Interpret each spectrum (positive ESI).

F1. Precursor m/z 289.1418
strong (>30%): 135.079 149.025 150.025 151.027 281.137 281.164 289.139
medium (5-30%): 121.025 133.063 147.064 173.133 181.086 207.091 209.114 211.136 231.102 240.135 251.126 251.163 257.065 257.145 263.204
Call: Ion formula probably C15H22NaO4+. Much of the strong signal is not assigned to this ion. RT 28 s.

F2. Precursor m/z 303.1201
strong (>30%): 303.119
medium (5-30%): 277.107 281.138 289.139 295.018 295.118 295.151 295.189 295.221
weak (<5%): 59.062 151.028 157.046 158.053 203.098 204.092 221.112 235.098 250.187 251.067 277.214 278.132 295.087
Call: Ion formula C15H20NaO5+; adduct and structure open. Another ion of the same compound would help confirm this. RT 29 s.

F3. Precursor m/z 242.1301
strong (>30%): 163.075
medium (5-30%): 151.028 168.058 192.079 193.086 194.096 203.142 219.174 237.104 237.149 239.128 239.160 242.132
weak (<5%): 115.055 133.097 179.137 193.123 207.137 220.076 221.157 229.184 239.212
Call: Ranked ion formulas (unconfirmed): C14H16N3O+ (score 0.09, explains 30%). RT 31 s.

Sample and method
Run type: pooled QC
Method: QTOF positive mode
Title: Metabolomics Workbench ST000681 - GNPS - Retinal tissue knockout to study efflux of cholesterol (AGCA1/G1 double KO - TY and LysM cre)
Keywords: Metabolomics Workbench, ST000681, MS analysis
